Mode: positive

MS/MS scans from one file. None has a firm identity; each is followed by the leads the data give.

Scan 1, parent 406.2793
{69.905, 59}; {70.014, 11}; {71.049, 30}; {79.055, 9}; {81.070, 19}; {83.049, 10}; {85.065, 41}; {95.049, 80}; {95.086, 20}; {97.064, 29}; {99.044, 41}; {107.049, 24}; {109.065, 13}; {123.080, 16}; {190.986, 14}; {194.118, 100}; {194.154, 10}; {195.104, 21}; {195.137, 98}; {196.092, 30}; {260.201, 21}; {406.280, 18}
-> Tentative composition C20H40NO7+. Estimated probability 0.53.
Annotated peaks: m/z 406.280 C20H40NO7+ (precursor); m/z 260.201 C17H26NO+; m/z 195.104 C14H13N+•; m/z 194.154 C12H20NO+; m/z 194.118 C11H16NO2+; m/z 123.080 C8H11O+; m/z 109.065 C7H9O+; m/z 107.049 C7H7O+; m/z 99.044 C5H7O2+; m/z 97.064 C6H9O+; m/z 95.086 C7H11+; m/z 95.049 C6H7O+; m/z 85.065 C5H9O+; m/z 83.049 C5H7O+; m/z 81.070 C6H9+; m/z 79.055 C6H7+; m/z 71.049 C4H7O+

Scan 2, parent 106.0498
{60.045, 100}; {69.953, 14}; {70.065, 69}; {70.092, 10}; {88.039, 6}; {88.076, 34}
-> Tentative composition C3H8NO3+. The call may need more than this one scan. Some main peaks are unassigned, so the spectrum may be mixed.

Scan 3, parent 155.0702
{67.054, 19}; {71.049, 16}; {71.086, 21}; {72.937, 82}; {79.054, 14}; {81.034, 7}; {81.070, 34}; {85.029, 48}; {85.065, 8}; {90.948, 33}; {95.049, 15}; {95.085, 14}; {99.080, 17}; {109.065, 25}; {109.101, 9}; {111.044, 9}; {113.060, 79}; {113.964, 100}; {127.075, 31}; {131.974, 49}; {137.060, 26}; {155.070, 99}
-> Ion formula C8H11O3+; adduct and structure open. Estimated probability 1.00.
Annotated peaks: m/z 155.070 C8H11O3+ (precursor); m/z 137.060 C8H9O2+; m/z 127.075 C7H11O2+; m/z 113.060 C6H9O2+; m/z 111.044 C6H7O2+; m/z 109.065 C7H9O+; m/z 99.080 C6H11O+; m/z 95.049 C6H7O+; m/z 85.065 C5H9O+; m/z 85.029 C4H5O2+; m/z 81.070 C6H9+; m/z 81.034 C5H5O+; m/z 79.054 C6H7+; m/z 71.086 C5H11+; m/z 71.049 C4H7O+; m/z 67.054 C5H7+

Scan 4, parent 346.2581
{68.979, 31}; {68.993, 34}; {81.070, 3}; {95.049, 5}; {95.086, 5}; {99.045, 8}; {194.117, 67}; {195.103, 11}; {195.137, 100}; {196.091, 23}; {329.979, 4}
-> Low-mass fragments fit 99.045 C5H7O2+, 95.049 C6H7O+.

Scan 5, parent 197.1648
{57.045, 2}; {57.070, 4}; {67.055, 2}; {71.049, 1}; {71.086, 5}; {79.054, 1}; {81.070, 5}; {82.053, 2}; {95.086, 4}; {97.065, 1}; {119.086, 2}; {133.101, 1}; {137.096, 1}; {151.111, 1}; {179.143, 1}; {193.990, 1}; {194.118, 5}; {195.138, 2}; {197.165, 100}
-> Tentative composition C11H21N2O+. Estimated probability 0.69.
Annotated peaks: m/z 197.165 C11H21N2O+ (precursor); m/z 151.111 C10H15O+; m/z 137.096 C9H13O+; m/z 133.101 C10H13+; m/z 119.086 C9H11+; m/z 97.065 C6H9O+; m/z 95.086 C7H11+; m/z 81.070 C6H9+; m/z 79.054 C6H7+; m/z 71.086 C5H11+; m/z 71.049 C4H7O+; m/z 67.055 C5H7+; m/z 57.070 C4H9+; m/z 57.045 C2H5N2+

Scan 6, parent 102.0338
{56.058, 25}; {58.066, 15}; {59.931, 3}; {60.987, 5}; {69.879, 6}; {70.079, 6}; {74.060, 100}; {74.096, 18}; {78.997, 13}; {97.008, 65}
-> No confident match or formula.

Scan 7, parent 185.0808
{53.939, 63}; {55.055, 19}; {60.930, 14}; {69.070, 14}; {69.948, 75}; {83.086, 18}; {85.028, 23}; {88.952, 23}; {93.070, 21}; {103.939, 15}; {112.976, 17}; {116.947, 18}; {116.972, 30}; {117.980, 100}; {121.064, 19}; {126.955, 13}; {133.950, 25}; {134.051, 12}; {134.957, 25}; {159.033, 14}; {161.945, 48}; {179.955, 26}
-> Tentative composition C9H13O4+. Some main peaks are unassigned, so the spectrum may be mixed.

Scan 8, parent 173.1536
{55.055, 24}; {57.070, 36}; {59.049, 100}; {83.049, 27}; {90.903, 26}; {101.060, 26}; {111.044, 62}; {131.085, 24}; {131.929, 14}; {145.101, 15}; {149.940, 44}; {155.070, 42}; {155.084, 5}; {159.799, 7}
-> Ion C10H21O2+, likely [M+H]+ of C10H20O2; structure open.

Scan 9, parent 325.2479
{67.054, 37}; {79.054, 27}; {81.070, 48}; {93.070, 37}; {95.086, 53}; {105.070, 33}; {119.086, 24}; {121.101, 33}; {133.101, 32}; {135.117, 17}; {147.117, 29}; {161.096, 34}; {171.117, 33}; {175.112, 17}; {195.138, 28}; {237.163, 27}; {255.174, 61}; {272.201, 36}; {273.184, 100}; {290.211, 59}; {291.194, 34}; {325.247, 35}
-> Tentative formulas, best first: C18H33N2O3+ 0.77. If right, neutral C18H32N2O3, [M+H]+. Assuming C18H33N2O3+: main product ions: 290.211 C18H28NO2+, 272.201 C18H26NO+, 195.138 C12H19O2+, 175.112 C12H15O+, 171.117 C13H15+, 161.096 C11H13O+, 147.117 C11H15+, 135.117 C10H15+, 133.101 C10H13+, 121.101 C9H13+, 119.086 C9H11+, 105.070 C8H9+, 95.086 C7H11+, 93.070 C7H9+, 81.070 C6H9+, 79.054 C6H7+, 67.054 C5H7+. Mass differences fit H2O + NH3 to 290.211.

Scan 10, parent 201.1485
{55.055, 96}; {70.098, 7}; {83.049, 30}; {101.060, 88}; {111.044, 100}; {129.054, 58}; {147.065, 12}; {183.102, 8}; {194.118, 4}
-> Ion formula C11H21O3+; adduct and structure open. Estimated probability 1.00.
Annotated peaks: m/z 129.054 C6H9O3+; m/z 101.060 C5H9O2+; m/z 83.049 C5H7O+; m/z 55.055 C4H7+

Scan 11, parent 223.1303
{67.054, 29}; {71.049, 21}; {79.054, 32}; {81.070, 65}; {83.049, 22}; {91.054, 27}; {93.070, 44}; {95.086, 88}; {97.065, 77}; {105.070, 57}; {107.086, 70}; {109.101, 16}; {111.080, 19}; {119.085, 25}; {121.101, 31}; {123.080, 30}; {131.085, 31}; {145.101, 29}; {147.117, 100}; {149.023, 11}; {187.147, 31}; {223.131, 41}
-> Tentative formulas, best first: C11H20NaO3+ 0.10. Low-mass fragments fit 111.080 C7H11O+, 109.101 C8H13+, 97.065 C6H9O+, 95.086 C7H11+, 83.049 C5H7O+, 81.070 C6H9+, 71.049 C4H7O+, 67.054 C5H7+.

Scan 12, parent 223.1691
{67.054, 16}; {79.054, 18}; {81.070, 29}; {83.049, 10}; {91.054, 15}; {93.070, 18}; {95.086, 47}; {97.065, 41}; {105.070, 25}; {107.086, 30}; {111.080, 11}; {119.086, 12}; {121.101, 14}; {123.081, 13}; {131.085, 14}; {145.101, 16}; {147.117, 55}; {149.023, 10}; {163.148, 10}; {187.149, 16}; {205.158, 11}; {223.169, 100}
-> A weak lead: FA 14:2;O, C14H24O3, [M+H-H2O]+. Estimated probability 0.57.
Annotated peaks: m/z 223.169 C14H23O2+ (precursor); m/z 205.158 C14H21O+; m/z 187.149 C14H19+; m/z 163.148 C12H19+; m/z 147.117 C11H15+; m/z 145.101 C11H13+; m/z 123.081 C8H11O+; m/z 121.101 C9H13+; m/z 119.086 C9H11+; m/z 111.080 C7H11O+; m/z 107.086 C8H11+; m/z 105.070 C8H9+; m/z 97.065 C6H9O+; m/z 95.086 C7H11+; m/z 93.070 C7H9+; m/z 91.054 C7H7+; m/z 83.049 C5H7O+; m/z 81.070 C6H9+; m/z 79.054 C6H7+; m/z 67.054 C5H7+

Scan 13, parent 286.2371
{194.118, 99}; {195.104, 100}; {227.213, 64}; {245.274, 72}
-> Tentative composition C16H32NO3+. Some main peaks are unassigned, so the spectrum may be mixed.

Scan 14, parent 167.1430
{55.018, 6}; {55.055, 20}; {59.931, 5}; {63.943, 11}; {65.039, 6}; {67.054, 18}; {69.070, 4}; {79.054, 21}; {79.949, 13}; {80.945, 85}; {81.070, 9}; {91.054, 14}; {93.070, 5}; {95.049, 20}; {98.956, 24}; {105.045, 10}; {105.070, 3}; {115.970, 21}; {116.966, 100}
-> Tentative composition C11H19O+. Some main peaks are unassigned, so the spectrum may be mixed.

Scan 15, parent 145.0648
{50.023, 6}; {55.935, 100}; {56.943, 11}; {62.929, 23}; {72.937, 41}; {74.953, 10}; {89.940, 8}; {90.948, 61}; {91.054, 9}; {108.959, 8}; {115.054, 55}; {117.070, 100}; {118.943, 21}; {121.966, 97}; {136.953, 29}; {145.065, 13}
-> Ion formula C10H9O+; adduct and structure open. Some main peaks are unassigned, so the spectrum may be mixed.

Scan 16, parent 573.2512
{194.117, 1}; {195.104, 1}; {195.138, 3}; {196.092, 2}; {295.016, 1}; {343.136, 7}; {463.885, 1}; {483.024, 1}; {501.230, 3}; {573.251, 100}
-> Unassigned.

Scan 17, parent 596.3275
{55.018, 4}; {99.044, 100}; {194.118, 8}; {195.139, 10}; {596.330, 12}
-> Tentative formulas, best first: C27H50NO13+ 0.68. If right, neutral C27H46O13, [M+NH4]+. Assuming C27H50NO13+: assigned ions: 195.139 C12H19O2+, 194.118 C11H16NO2+, 99.044 C5H7O2+.

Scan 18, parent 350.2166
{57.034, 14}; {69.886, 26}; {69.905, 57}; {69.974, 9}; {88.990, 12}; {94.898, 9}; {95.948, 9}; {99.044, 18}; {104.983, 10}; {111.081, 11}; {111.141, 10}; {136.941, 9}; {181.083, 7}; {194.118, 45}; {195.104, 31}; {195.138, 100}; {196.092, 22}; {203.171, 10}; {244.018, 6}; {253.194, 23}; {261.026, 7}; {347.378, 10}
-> Low-mass fragments fit 111.081 C7H11O+, 99.044 C5H7O2+, 57.034 C3H5O+.

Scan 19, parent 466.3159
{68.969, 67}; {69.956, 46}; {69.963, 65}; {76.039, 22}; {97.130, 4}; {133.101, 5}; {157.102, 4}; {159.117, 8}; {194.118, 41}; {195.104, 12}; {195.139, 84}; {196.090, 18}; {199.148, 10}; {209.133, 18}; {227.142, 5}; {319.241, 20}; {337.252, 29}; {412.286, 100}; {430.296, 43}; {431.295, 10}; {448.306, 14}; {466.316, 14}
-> Tentatively glycocholic acid, CC(CCC(=O)NCC(=O)O)C1CCC2C3C(O)CC4CC(O)CCC4(C)C3CC(O)C12C or a related isomer (C26H43NO6, [M+H]+).

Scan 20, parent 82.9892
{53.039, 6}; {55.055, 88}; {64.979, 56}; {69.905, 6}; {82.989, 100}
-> Mass differences fit H2O to 64.979.

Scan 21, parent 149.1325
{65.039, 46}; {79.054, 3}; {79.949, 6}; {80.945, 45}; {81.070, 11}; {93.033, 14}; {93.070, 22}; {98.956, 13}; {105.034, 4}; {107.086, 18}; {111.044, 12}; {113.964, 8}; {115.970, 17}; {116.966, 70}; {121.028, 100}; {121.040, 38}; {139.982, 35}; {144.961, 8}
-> Tentative composition C11H17+.

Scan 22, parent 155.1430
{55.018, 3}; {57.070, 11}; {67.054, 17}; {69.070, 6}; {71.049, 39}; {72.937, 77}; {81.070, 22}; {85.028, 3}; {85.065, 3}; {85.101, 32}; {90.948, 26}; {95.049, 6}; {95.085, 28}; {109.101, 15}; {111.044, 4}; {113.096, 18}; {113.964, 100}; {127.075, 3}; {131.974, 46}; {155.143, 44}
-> Ion C10H19O+, likely [M+H]+ of C10H18O; structure open. Some main peaks are unassigned, so the spectrum may be mixed.
